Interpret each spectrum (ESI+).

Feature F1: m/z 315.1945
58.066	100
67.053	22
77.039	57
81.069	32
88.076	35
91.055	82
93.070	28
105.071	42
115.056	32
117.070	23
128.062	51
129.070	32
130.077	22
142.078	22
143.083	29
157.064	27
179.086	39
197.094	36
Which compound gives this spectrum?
The ion is C20H27O3+. Estimated probability 0.99. Retention 9.2 min.
Assigned peaks: 77.039 = C6H5+; 81.069 = C6H9+; 91.055 = C7H7+; 93.070 = C7H9+; 105.071 = C8H9+; 117.070 = C9H9+; 128.062 = C10H8+•; 129.070 = C10H9+; 130.077 = C10H10+•; 142.078 = C11H10+•; 157.064 = C11H9O+

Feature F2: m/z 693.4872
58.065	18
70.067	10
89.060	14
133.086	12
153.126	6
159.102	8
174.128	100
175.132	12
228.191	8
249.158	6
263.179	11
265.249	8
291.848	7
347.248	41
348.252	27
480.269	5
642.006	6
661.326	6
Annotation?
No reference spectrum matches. No formula scored well. By mass alone: 174.128 C12H16N+, 159.102 C8H15O3+, 89.060 C4H9O2+, 58.065 C3H8N+. Retention 9.3 min.

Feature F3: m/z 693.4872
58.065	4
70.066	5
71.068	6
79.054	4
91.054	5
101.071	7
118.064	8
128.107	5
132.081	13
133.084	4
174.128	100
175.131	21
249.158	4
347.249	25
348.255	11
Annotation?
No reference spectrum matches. No formula scored well. By mass alone: 174.128 C12H16N+, 132.081 C9H10N+, 101.071 C4H9N2O+, 91.054 C7H7+, 70.066 C4H8N+. Retention 9.3 min.

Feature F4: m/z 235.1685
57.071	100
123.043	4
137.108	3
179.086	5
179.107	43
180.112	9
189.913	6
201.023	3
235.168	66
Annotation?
Likely 3,5-Ditert-butyl-4-hydroxybenzaldehyde, CC(C)(C)c1cc(C=O)cc(C(C)(C)C)c1O (C15H22O2, [M+H]+). This scan alone may not settle the call. Estimated probability 0.82. Retention 9.3 min.
Candidates for C15H22O2 [M+H]+, with the chance of each: 3,5-Ditert-butyl-4-hydroxybenzaldehyde, CC(C)(C)c1cc(C=O)cc(C(C)(C)C)c1O 0.82; 3,5-Di-tert-butylsalicylaldehyde, CC(C)(C)c1cc(C=O)c(O)c(C(C)(C)C)c1 0.06; none of these 0.12
Assigned peaks: 57.071 = C4H9+ (*C(C)(C)C); 179.107 = C11H15O2+ (*c1cc(C=O)cc(C(C)(C)C)c1O); 235.168 = C15H23O2+ precursor

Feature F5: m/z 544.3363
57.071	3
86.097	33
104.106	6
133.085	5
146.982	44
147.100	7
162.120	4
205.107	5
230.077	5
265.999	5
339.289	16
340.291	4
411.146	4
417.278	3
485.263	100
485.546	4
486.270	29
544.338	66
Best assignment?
Likely formula C26H52NO7P ([M+Na]+, ion C26H52NNaO7P+). This scan alone may not settle the call. Estimated probability 0.70. Retention 9.3 min.
Assigned peaks: 86.097 = C5H12N+; 104.106 = C5H14NO+; 146.982 = C2H5NaO4P+; 339.289 = C21H39O3+; 485.263 = C23H43NaO7P+ (loss of C3H9N); 544.338 = C26H52NNaO7P+ precursor

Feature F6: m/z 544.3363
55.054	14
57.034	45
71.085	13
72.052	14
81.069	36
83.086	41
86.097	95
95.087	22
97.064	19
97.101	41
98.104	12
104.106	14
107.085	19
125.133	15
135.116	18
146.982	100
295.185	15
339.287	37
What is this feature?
A weak lead: LPC 18:1 or its isomer PC O-18:1, C26H52NO7P, [M+Na]+. Estimated probability 0.57. Retention 9.3 min.
Assigned peaks: 55.054 = C4H7+; 57.034 = C3H5O+; 71.085 = C5H11+; 81.069 = C6H9+; 83.086 = C6H11+; 86.097 = C5H12N+; 97.064 = C6H9O+; 97.101 = C7H13+; 107.085 = C8H11+; 125.133 = C9H17+; 135.116 = C10H15+; 146.982 = C2H5NaO4P+; 339.287 = C19H40NaO3+

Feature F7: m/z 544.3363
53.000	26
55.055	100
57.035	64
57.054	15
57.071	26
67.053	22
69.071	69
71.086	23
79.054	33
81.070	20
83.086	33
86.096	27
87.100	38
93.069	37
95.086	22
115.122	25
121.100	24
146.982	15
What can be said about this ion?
A weak lead: LPC 18:1, C26H52NO7P, [M+Na]+. This scan alone may not settle the call. Estimated probability 0.67. Retention 9.3 min.
Assigned peaks: 53.000 = CH2NaO+; 55.055 = C4H7+; 57.035 = C3H5O+; 57.071 = C4H9+; 67.053 = C5H7+; 69.071 = C5H9+; 71.086 = C5H11+; 79.054 = C6H7+; 81.070 = C6H9+; 83.086 = C6H11+; 86.096 = C5H12N+; 93.069 = C7H9+; 95.086 = C7H11+; 146.982 = C2H5NaO4P+

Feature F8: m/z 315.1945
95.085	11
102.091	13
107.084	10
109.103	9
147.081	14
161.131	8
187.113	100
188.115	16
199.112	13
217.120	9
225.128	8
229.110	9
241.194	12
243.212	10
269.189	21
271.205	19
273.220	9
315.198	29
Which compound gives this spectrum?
Likely CC(C)c1ccc2c(c1)C(=O)CC1C(C)(C(=O)O)CCCC21C or a close isomer (C20H26O3, [M+H]+). Likely class: Prenol lipids. Estimated probability 0.74. Retention 9.3 min.
Candidates for C20H26O3 [M+H]+, with the chance of each: CC(C)c1ccc2c(c1)C(=O)CC1C(C)(C(=O)O)CCCC21C 0.43; none of these 0.57
Assigned peaks: 95.085 = C7H11+; 147.081 = C10H11O+; 187.113 = C13H15O+; 199.112 = C14H15O+; 225.128 = C16H17O+ (loss of C4H10O2); 243.212 = C18H27+ (loss of C2O3); 271.205 = C19H27O+ (loss of CO2); 315.198 = C20H27O3+ precursor

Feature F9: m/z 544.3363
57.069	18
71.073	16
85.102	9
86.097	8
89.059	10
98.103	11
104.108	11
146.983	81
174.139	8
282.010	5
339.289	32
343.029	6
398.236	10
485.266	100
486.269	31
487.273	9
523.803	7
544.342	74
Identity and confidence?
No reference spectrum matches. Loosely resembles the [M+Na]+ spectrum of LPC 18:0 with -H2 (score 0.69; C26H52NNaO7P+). Ranked ion formulas (unconfirmed): C26H52NNaO7P+ 0.56. The first would be C26H52NO7P as [M+Na]+. Under C26H52NNaO7P+: fragments: 485.266 C23H43NaO7P+, 146.983 C2H5NaO4P+, 104.108 C5H14NO+, 86.097 C5H12N+. Neutral losses: C3H9N to 485.266. Retention 9.3 min.

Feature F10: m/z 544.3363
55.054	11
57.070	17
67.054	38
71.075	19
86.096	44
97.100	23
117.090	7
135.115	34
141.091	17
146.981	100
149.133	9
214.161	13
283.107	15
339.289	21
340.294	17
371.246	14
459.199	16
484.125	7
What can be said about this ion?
A weak lead: LPC 18:1, C26H52NO7P, [M+Na]+. Estimated probability 0.57. Retention 9.3 min.
Assigned peaks: 55.054 = C4H7+; 57.070 = C4H9+; 67.054 = C5H7+; 86.096 = C5H12N+; 97.100 = C7H13+; 117.090 = C6H13O2+; 141.091 = C8H13O2+; 146.981 = C2H5NaO4P+; 149.133 = C11H17+; 283.107 = C12H21NaO4P+; 339.289 = C21H39O3+

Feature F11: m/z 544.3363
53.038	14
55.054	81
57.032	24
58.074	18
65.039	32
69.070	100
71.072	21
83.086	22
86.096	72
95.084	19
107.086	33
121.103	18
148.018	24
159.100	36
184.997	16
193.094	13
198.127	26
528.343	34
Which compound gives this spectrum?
Likely formula C26H52NO7P ([M+Na]+, ion C26H52NNaO7P+). This scan alone may not settle the call. Estimated probability 0.74. Retention 9.3 min.
Assigned peaks: 53.038 = C4H5+; 55.054 = C4H7+; 65.039 = C5H5+; 69.070 = C5H9+; 83.086 = C6H11+; 86.096 = C5H12N+; 107.086 = C8H11+

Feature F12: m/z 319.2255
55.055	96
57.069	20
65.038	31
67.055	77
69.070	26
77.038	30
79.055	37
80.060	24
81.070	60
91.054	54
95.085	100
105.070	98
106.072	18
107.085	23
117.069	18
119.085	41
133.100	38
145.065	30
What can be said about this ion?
Likely formula C20H30O3 ([M+H]+, ion C20H31O3+). Estimated probability 0.83. Retention 9.3 min.
Assigned peaks: 55.055 = C4H7+; 57.069 = C4H9+; 65.038 = C5H5+; 67.055 = C5H7+; 69.070 = C5H9+; 77.038 = C6H5+; 79.055 = C6H7+; 81.070 = C6H9+; 91.054 = C7H7+; 95.085 = C7H11+; 105.070 = C8H9+; 119.085 = C9H11+; 145.065 = C10H9O+

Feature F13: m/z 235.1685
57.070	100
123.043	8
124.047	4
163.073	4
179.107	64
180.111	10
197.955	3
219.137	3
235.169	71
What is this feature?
Likely 3,5-Ditert-butyl-4-hydroxybenzaldehyde, CC(C)(C)c1cc(C=O)cc(C(C)(C)C)c1O (C15H22O2, [M+H]+). Estimated probability 0.87. Retention 9.3 min.
Candidates for C15H22O2 [M+H]+, with the chance of each: 3,5-Ditert-butyl-4-hydroxybenzaldehyde, CC(C)(C)c1cc(C=O)cc(C(C)(C)C)c1O 0.87; 3,5-Di-tert-butylsalicylaldehyde, CC(C)(C)c1cc(C=O)c(O)c(C(C)(C)C)c1 0.06; none of these 0.07
Assigned peaks: 57.070 = C4H9+ (*C(C)(C)C); 179.107 = C11H15O2+ (*c1cc(C=O)cc(C(C)(C)C)c1O); 235.169 = C15H23O2+ precursor

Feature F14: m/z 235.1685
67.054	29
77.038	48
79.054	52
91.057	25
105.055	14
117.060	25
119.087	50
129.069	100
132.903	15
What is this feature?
Tentative composition C15H23O2+. Retention 9.3 min.

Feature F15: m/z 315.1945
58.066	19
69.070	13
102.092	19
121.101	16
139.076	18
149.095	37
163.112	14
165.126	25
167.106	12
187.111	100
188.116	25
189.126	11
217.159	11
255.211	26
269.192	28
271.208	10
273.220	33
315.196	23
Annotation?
Likely formula C20H26O3 ([M+H]+, ion C20H27O3+). Estimated probability 0.82. Retention 9.4 min.
Candidates for C20H26O3 [M+H]+, with the chance of each: CC(C)c1ccc2c(c1)C(=O)CC1C(C)(C(=O)O)CCCC21C 0.31; CC(C)c1ccc2c(c1)C(=O)CC1C(C)(OC=O)CCCC21C 0.09; none of these 0.60
Assigned peaks: 69.070 = C5H9+; 121.101 = C9H13+; 139.076 = C8H11O2+; 149.095 = C10H13O+; 163.112 = C11H15O+; 167.106 = C10H15O2+; 187.111 = C13H15O+; 217.159 = C15H21O+ (loss of C5H6O2); 315.196 = C20H27O3+ precursor

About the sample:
Sample origin: Tolypocladium inflatum
Mass spectrometer: 6545 Q-TOF LC/MS
Preparation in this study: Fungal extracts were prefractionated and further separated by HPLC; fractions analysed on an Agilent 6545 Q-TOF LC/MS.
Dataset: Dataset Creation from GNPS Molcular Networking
